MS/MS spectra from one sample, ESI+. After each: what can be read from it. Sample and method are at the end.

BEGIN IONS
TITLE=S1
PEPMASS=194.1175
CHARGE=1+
58.0656 181 C3H8N+
70.9422 45
70.9582 27
71.9405 40
89.0597 28
107.0491 36 C7H7O+ (loss of C4H9NO)
111.9684 315
111.9842 52
112.9668 197
129.9790 96
130.9663 40
130.9772 46
135.0441 632 C8H7O2+ (loss of C3H9N)
135.0914 27
136.0476 33
148.9769 44
152.0817 49
152.1181 27
152.9950 75
153.0770 36
153.9932 50
194.1173 999 C11H16NO2+ (precursor)
END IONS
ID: Tentatively (4-carboxyphenyl)methyl-trimethylazanium, C[N+](C)(C)Cc1ccc(C(=O)O)cc1 (C11H16NO2, [M]+). Elutes at 525 s.
Possible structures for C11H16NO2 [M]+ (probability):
  (4-carboxyphenyl)methyl-trimethylazanium, C[N+](C)(C)Cc1ccc(C(=O)O)cc1 0.50
  other 0.50

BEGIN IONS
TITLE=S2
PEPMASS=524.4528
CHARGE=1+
57.0705 271 C4H9+
67.0546 41 C5H7+
71.0858 315 C5H11+
73.0651 47 C4H9O+
81.0699 76 C6H9+
83.0855 89 C6H11+
85.1014 215 C6H13+
89.0598 999
95.0857 87 C7H11+
97.1014 74 C7H13+
104.1071 73
109.1021 65
133.0861 439
177.1121 82
184.0737 92
221.1356 40
283.1763 50
396.0982 41
495.8348 51
END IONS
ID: Tentatively CCCCCCCCCCCCCCCCOCCOCCOCCOCCOCCOCCO or a related isomer (C28H58O7, [M+NH4]+). Likely class: Organooxygen compounds. Elutes at 526 s.
Possible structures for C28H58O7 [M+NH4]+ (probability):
  CCCCCCCCCCCCCCCCOCCOCCOCCOCCOCCOCCO 0.64
  other 0.36

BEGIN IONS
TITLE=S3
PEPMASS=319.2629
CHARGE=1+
67.0546 307 C5H7+
69.0702 160 C5H9+
79.0545 180 C6H7+
81.0701 434 C6H9+
91.0542 136 C7H7+
93.0699 407 C7H9+
95.0856 392 C7H11+
105.0699 189 C8H9+
107.0855 334 C8H11+
109.1013 196 C8H13+
119.0855 327 C9H11+
121.1012 618 C9H13+
131.0857 148 C10H11+
133.1012 287 C10H13+
135.1169 294 C10H15+
147.1170 234 C11H15+
161.1325 186 C12H17+
163.1481 169 C12H19+
171.1165 148 C13H15+
175.1483 149 C13H19+
177.1641 161 C13H21+
185.1324 146
203.1796 190 C15H23+
235.1694 150 C15H23O2+ (loss of C6H12)
245.2268 265 C18H29+ (loss of C3H6O2)
269.2260 247 C20H29+ (loss of CH6O2)
287.2367 252 C20H31O+ (loss of CH4O)
319.2634 999 C21H35O2+ (precursor)
END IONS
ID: Tentatively the lipid FA 20:3;O methyl ester (C21H36O3, [M+H-H2O]+). Elutes at 526 s.

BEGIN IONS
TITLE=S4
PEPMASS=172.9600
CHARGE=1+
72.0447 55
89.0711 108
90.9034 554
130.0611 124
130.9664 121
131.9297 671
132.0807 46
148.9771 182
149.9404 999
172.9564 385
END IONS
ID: Reads as inorganic or metal-containing ion. This scan alone may not settle the call. Elutes at 527 s.

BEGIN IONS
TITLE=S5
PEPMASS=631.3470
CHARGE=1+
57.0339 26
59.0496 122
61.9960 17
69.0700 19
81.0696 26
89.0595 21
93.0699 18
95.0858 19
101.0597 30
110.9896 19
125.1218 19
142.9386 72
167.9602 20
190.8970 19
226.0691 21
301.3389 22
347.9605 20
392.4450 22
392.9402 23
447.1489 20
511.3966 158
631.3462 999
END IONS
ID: Fragments with one fitting formula: 101.0597 C5H9O2+, 95.0858 C7H11+, 93.0699 C7H9+, 89.0595 C4H9O2+, 81.0696 C6H9+, 69.0700 C5H9+, 59.0496 C3H7O+, 57.0339 C3H5O+. No formula scored well. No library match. Elutes at 527 s.

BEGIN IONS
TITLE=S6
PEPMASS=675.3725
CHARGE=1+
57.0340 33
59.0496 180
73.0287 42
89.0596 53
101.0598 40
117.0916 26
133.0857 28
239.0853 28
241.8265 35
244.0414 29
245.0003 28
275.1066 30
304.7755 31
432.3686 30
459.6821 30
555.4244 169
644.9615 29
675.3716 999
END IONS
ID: Fragments with one fitting formula: 133.0857 C6H13O3+, 101.0598 C5H9O2+, 89.0596 C4H9O2+, 73.0287 C3H5O2+, 59.0496 C3H7O+, 57.0340 C3H5O+. Possible markers: 133.0857 (polyethylene glycol unit), 89.0596 (polyethylene glycol unit). No formula scored well. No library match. Elutes at 527 s.

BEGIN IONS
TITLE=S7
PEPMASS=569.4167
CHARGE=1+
55.0548 41 C4H7+
57.0703 292 C4H9+
59.0495 65 C3H7O+
59.0715 45
69.0704 76 C5H9+
71.0858 265 C5H11+
81.0341 50 C5H5O+
81.0701 59 C6H9+
83.0857 124 C6H11+
85.1012 128 C6H13+
89.0597 999
90.0631 54
95.0859 84 C7H11+
97.1013 101 C7H13+
104.1072 55
109.1011 47 C8H13+
111.0442 76 C6H7O2+
119.0858 562 C9H11+
125.0952 79 C8H13O+
133.0860 477
167.0682 63 C7H12NaO3+
278.9914 48
288.9041 58
317.2642 62
414.6805 52
569.4216 491 C34H58NaO5+ (precursor)
END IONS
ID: Ion formula probably C34H58NaO5+. This ion alone may not settle the call. Elutes at 528 s.

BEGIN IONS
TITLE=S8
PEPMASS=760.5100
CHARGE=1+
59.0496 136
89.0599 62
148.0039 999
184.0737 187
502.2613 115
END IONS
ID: Fragments with one fitting formula: 89.0599 C4H9O2+, 59.0496 C3H7O+. No formula scored well. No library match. Elutes at 528 s.

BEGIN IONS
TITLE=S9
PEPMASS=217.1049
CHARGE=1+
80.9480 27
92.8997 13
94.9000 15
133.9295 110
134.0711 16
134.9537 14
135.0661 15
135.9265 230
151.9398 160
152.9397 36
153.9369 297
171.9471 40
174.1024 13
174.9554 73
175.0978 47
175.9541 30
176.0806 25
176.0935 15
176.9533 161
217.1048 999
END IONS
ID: Fragments with one fitting formula: 135.0661 C6H7N4+, 134.0711 C7H8N3+. No formula scored well. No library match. Elutes at 529 s.

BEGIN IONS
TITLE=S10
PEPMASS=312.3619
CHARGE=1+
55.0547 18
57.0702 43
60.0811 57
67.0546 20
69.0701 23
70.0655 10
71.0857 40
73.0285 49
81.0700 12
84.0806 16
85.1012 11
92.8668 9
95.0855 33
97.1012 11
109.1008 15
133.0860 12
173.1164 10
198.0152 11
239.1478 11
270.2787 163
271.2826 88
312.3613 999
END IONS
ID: Ion formula probably C21H46N+. Elutes at 530 s.

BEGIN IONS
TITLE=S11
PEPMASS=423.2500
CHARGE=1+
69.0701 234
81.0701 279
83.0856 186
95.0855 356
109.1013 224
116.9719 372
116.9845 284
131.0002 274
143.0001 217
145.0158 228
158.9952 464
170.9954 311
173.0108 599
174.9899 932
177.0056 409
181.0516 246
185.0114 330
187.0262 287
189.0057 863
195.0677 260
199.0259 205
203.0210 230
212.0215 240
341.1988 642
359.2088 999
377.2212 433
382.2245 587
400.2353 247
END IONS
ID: Fragments with one fitting formula: 109.1013 C8H13+, 95.0855 C7H11+, 83.0856 C6H11+, 81.0701 C6H9+, 69.0701 C5H9+. No formula scored well. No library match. Elutes at 531 s.

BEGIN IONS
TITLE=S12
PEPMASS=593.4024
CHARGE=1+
55.0548 50 C4H7+
57.0704 55 C4H9+
67.0546 103 C5H7+
69.0703 79 C5H9+
71.0859 58 C5H11+
79.0543 42 C6H7+
81.0701 155 C6H9+
83.0857 91 C6H11+
89.0598 100
93.0700 75 C7H9+
95.0855 285 C7H11+
97.1013 114 C7H13+
107.0856 73 C8H11+
109.1012 171 C8H13+
119.0857 57 C9H11+
121.1011 81 C9H13+
125.0961 76 C8H13O+
133.0857 41
133.1011 51 C10H13+
135.1170 50 C10H15+
137.0959 41 C9H13O+
177.0883 69 C9H14NaO2+
183.0629 311 C7H12NaO4+
293.1716 41 C15H26NaO4+
337.1618 171 C16H26NaO6+
355.1721 49 C16H28NaO7+
433.3283 106 C25H46NaO4+
593.4008 999 C32H58NaO8+ (precursor)
END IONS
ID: Likely formula C32H58O8 ([M+Na]+, ion C32H58NaO8+). Elutes at 531 s.

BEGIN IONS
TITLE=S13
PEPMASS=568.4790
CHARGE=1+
57.0704 246 C4H9+
69.0702 67 C5H9+
71.0858 272 C5H11+
73.0651 60 C4H9O+
81.0700 48 C6H9+
83.0857 83 C6H11+
85.1013 172 C6H13+
87.0441 54 C4H7O2+
89.0597 999
95.0855 54 C7H11+
97.1012 112 C7H13+
111.0442 60 C6H7O2+
111.1168 46 C8H15+
117.0910 52 C6H13O2+
130.0860 41
133.0859 487
177.1121 140
END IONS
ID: Tentatively CCCCCCCCCCCCCCCCOCCOCCOCCOCCOCCOCCOCCO or a related isomer (C30H62O8, [M+NH4]+). Elutes at 531 s.
Possible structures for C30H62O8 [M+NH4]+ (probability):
  CCCCCCCCCCCCCCCCOCCOCCOCCOCCOCCOCCOCCO 0.65
  other 0.35

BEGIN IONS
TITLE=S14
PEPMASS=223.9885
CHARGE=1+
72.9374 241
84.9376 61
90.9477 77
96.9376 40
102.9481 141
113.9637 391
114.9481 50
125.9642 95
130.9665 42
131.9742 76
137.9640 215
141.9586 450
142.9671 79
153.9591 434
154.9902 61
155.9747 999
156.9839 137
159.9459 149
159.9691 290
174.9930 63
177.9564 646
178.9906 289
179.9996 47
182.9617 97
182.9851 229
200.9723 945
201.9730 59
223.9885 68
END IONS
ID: Reads as inorganic or metal-containing ion. Elutes at 531 s.

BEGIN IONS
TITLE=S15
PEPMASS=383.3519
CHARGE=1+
55.0548 76 C4H7+
57.0703 220 C4H9+
67.0547 360 C5H7+
69.0702 456 C5H9+
71.0856 183 C5H11+
81.0701 691 C6H9+
83.0856 573 C6H11+
85.0649 86 C5H9O+
85.1013 94 C6H13+
92.0525 374
93.0700 60 C7H9+
95.0854 999 C7H11+
97.1012 585 C7H13+
100.1122 78
109.1013 589 C8H13+
111.1168 334 C8H15+
123.1168 384 C9H15+
135.1169 77 C10H15+
137.1326 83 C10H17+
149.1324 82 C11H17+
218.8683 275
258.8631 89
308.9012 74
312.2292 56
336.8954 609
337.8970 226
343.2225 63
347.3305 116 C24H43O+ (loss of 2 H2O)
END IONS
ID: Likely formula C24H46O3 ([M+H]+, ion C24H47O3+). Elutes at 531 s.

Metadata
Sample origin: Mus musculus
Mass spectrometer: Q Exactive
Method: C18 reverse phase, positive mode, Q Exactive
Strain: C57BL/6N
Extract: methanol-water (4:1)
Material: serum
Health: healthy
Treatment: control (no sleep deprivation)
Study: ONR Primary - plasma
Repository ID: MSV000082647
